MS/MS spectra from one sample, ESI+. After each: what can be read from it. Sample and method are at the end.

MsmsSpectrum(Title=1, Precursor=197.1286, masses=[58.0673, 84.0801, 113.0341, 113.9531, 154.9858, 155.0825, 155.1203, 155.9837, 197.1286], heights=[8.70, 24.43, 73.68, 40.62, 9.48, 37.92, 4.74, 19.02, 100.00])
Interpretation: Best ion formula, uncertain: C10H17N2O2+. Another ion of the same compound would help confirm this. Observed at 5.0 min.
Assigned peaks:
197.1286 C10H17N2O2+ precursor
155.0825 C7H11N2O2+ loss of C3H6
113.0341 C4H5N2O2+ loss of C6H12
84.0801 C5H10N+ loss of C5H7NO2

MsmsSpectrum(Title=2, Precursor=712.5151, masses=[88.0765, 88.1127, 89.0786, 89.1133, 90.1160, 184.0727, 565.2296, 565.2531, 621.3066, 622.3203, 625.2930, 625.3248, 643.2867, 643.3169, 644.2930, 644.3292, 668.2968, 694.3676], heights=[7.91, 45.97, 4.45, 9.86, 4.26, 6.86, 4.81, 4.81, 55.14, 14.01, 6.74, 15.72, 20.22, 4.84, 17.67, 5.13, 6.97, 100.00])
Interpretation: By mass alone: 88.1127 C5H14N+, 88.0765 C4H10NO+. Observed at 4.6 min.

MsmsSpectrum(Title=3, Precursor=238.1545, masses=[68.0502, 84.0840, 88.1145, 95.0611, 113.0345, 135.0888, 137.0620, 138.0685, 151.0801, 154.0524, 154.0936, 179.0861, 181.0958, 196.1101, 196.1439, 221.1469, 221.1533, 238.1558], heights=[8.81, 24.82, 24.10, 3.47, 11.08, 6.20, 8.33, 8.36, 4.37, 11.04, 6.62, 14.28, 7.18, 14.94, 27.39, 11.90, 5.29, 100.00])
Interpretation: Losses from the precursor: C2H2O to 196.1439. By mass alone: 113.0345 C4H5N2O2+, 95.0611 C5H7N2+, 68.0502 C4H6N+. Observed at 5.0 min.

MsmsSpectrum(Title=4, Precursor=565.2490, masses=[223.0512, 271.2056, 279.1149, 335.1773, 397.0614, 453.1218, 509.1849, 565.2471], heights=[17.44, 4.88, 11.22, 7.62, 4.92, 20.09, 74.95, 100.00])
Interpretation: Best ion formula, uncertain: C29H43O7P2+. Observed at 4.7 min.
Assigned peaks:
565.2471 C29H43O7P2+ precursor
509.1849 C25H35O7P2+ loss of C4H8
453.1218 C21H27O7P2+ loss of C8H16
397.0614 C17H19O7P2+ loss of C12H24
279.1149 C15H20O3P+
271.2056 C19H27O+
223.0512 C4H17O6P2+

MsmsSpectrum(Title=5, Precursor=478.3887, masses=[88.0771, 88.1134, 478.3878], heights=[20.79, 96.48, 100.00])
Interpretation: Best ion formula, uncertain: C29H52NO4+. This scan alone may not settle the call. Observed at 4.8 min.

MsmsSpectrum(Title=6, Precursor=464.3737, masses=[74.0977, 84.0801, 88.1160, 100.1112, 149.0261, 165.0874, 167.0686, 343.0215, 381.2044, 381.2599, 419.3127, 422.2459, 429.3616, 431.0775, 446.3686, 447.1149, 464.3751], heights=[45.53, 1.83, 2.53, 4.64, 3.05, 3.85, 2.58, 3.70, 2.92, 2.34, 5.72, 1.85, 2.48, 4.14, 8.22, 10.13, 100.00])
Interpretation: Best ion formula, uncertain: C28H50NO4+. This scan alone may not settle the call. Observed at 5.0 min.

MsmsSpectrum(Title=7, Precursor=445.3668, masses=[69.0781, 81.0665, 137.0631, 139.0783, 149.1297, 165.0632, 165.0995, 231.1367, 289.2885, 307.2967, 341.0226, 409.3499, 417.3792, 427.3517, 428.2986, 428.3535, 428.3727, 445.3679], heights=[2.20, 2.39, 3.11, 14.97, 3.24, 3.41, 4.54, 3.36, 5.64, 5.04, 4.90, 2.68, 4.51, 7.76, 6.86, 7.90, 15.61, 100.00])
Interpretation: Ion formula C29H49O3+; adduct and structure open. This scan alone may not settle the call. Observed at 5.0 min.

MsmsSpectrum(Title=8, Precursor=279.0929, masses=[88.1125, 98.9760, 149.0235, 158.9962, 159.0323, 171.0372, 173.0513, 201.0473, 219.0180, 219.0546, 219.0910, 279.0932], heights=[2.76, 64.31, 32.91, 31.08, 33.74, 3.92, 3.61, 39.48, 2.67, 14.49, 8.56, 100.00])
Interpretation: Ion formula C18H16OP+; adduct and structure open. Some main peaks are unassigned, so the spectrum may be mixed. Observed at 4.9 min.

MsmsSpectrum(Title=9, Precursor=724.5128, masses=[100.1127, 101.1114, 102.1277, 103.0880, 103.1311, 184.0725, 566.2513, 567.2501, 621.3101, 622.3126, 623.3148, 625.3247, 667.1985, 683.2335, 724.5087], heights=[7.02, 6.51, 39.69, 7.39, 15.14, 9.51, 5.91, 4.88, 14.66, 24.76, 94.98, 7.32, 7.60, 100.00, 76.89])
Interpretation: By mass alone: 102.1277 C6H16N+, 100.1127 C6H14N+. Observed at 4.6 min.

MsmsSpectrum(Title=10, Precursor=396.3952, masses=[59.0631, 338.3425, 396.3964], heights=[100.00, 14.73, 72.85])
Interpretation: Best ion formula, uncertain: C24H50N3O+. Another ion of the same compound would help confirm this. Some main peaks are unassigned, so the spectrum may be mixed. Observed at 4.5 min.

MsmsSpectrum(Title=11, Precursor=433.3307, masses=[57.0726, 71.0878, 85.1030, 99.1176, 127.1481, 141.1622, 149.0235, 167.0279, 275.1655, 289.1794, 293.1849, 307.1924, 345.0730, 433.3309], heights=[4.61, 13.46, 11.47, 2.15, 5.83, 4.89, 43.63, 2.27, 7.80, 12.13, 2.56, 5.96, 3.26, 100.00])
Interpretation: Likely formula C27H44O4 ([M+H]+, ion C27H45O4+). Class: Benzene and substituted derivatives. This scan alone may not settle the call. Observed at 5.0 min.
Assigned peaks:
433.3309 C27H45O4+ precursor
307.1924 C18H27O4+ loss of C9H18
289.1794 C18H25O3+ loss of C9H20O
275.1655 C17H23O3+ loss of C10H22O
149.0235 C8H5O3+
127.1481 C9H19+
99.1176 C7H15+
Chance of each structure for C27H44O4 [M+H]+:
2-O-decyl 1-O-nonyl benzene-1,2-dicarboxylate, CCCCCCCCCCOC(=O)c1ccccc1C(=O)OCCCCCCCCC 0.07
C=CC(C)(C)OC(=O)C(C)C1CCC2C3C(O)CC4CC(O)CCC4(C)C3CCC12C 0.04
something else 0.89

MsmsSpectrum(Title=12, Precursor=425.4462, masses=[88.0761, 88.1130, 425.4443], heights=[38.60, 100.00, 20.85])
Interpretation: Best ion formula, uncertain: C27H57N2O+. Observed at 4.4 min.
Assigned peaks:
425.4443 C27H57N2O+ precursor
88.1130 C5H14N+
88.0761 C4H10NO+

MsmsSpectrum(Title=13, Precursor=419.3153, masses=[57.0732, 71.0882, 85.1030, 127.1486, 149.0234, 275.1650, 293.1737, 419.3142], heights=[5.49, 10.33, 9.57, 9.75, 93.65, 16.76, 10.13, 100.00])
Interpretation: Ranked ion formulas (unconfirmed): C26H43O4+, score 0.53. Top candidate: [M+H]+ of C26H42O4. Assuming C26H43O4+: main product ions: 275.1650 C17H23O3+, 149.0234 C8H5O3+, 127.1486 C9H19+. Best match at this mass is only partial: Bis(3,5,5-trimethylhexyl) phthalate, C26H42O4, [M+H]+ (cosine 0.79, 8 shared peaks). Observed at 4.9 min.

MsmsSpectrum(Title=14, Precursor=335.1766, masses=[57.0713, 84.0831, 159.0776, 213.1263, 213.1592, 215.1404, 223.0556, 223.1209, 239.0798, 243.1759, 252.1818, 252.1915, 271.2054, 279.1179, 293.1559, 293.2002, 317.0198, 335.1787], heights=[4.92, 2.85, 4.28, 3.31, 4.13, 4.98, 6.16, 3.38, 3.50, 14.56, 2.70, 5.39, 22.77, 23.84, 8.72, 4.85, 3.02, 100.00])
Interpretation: Best ion formula, uncertain: C19H28O3P+. Possibly formed in the source. Observed at 4.6 min.

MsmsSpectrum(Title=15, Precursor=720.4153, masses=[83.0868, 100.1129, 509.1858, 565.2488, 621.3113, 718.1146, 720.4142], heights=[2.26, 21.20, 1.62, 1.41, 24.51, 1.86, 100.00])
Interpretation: By mass alone: 100.1129 C6H14N+. Ranked ion formulas (unconfirmed): C35H62NO14+, score 0.16. Observed at 4.7 min.

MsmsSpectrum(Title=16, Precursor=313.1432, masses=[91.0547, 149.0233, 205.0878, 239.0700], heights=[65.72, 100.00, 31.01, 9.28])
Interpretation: [M+H]+ of C19H20O4; probably Benzyl butyl phthalate, CCCCOC(=O)c1ccccc1C(=O)OCc1ccccc1 or a near isomer. Class: Benzene and substituted derivatives. Observed at 5.0 min.
Assigned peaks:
239.0700 C15H11O3+ loss of C4H10O
205.0878 C12H13O3+ loss of C7H8O
149.0233 C8H5O3+ loss of C11H16O
91.0547 C7H7+
Chance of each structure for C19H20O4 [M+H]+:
Benzyl butyl phthalate, CCCCOC(=O)c1ccccc1C(=O)OCc1ccccc1 0.45
something else 0.55

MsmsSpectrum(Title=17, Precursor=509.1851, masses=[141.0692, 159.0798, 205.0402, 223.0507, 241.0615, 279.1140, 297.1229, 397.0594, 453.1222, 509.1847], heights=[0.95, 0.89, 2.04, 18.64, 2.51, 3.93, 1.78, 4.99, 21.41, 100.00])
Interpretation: Likely metal adduct ion. Observed at 4.7 min.

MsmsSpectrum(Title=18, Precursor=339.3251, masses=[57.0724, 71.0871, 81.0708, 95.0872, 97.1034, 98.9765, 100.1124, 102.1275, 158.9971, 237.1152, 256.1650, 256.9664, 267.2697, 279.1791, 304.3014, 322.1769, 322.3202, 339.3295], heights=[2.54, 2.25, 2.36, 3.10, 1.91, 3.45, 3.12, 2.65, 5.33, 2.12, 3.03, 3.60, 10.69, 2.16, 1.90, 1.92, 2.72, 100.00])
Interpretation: By mass alone: 102.1275 C6H16N+, 100.1124 C6H14N+, 81.0708 C6H9+. Observed at 4.8 min.

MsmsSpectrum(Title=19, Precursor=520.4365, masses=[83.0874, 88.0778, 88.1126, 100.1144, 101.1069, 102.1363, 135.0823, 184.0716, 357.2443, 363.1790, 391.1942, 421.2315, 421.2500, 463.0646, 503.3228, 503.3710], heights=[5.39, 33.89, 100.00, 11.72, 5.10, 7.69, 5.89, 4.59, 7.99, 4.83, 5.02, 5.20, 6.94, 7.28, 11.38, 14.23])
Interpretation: By mass alone: 101.1069 C5H13N2+, 88.1126 C5H14N+. Observed at 5.0 min.

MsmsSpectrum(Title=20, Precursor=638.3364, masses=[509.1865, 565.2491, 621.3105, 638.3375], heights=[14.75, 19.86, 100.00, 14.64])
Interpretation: Best ion formula, uncertain: C33H54NO7P2+. Observed at 4.9 min.
Assigned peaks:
638.3375 C33H54NO7P2+ precursor
621.3105 C33H51O7P2+ loss of NH3
565.2491 C29H43O7P2+ loss of C4H11N
509.1865 C25H35O7P2+ loss of C8H19N
Chance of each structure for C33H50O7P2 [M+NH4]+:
CC(C)(C)c1ccc(OP2OCC3(CO2)COP(=O)(Oc2ccc(C(C)(C)C)cc2C(C)(C)C)OC3)c(C(C)(C)C)c1 0.39
something else 0.61

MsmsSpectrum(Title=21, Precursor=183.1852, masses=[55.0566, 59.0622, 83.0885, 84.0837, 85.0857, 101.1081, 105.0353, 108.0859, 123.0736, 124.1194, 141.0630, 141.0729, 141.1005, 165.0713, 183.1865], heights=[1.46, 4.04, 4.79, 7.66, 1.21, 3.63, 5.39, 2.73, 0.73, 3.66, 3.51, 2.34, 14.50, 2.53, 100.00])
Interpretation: By mass alone: 101.1081 C5H13N2+. Observed at 5.0 min.

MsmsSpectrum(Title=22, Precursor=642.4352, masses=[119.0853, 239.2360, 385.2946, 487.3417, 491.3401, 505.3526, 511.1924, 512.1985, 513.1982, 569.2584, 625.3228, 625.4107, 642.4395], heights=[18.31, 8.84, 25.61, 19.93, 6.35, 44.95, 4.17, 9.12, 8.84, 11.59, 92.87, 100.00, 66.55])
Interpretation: Losses from the precursor: NH3 to 625.4107. By mass alone: 119.0853 C9H11+. Observed at 4.6 min.

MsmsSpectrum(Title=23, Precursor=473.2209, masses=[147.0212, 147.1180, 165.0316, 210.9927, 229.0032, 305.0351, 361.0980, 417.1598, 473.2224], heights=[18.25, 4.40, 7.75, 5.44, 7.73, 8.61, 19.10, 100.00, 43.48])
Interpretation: Losses from the precursor: C4H8 to 417.1598. Ranked ion formulas (unconfirmed): C23H39O6P2+, score 0.14. Observed at 4.5 min.

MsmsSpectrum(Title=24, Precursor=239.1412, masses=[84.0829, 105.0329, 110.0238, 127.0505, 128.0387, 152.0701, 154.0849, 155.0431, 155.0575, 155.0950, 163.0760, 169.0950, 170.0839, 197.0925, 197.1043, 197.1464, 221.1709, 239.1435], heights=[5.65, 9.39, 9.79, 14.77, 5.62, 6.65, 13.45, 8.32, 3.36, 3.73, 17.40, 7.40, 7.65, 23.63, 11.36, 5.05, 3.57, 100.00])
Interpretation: By mass alone: 127.0505 C5H7N2O2+. Observed at 5.0 min.

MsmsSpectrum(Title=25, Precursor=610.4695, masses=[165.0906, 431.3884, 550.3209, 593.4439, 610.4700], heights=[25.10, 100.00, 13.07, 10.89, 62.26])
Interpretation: Tentatively Cc1c(C)c2c(c(C)c1OC1OC(CO)C(O)C(O)C1O)CCC(C)(CCCC(C)CCCC(C)CCCC(C)C)O2 or a related isomer (C35H60O7, [M+NH4]+). Observed at 4.9 min.
Assigned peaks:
610.4700 C35H64NO7+ precursor
593.4439 C35H61O7+ loss of NH3
431.3884 C29H51O2+ loss of C6H13NO5
165.0906 C10H13O2+
Chance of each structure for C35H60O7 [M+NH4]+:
Cc1c(C)c2c(c(C)c1OC1OC(CO)C(O)C(O)C1O)CCC(C)(CCCC(C)CCCC(C)CCCC(C)C)O2 0.67
Cc1c(C)c2c(c(C)c1OC1OC(C(O)CO)C(O)C1O)CCC(C)(CCCC(C)CCCC(C)CCCC(C)C)O2 0.05
something else 0.28

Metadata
Species: Homo sapiens
Clinical group: scleroderma, low risk of PAH
Treatment: rest
Material: plasma
Method: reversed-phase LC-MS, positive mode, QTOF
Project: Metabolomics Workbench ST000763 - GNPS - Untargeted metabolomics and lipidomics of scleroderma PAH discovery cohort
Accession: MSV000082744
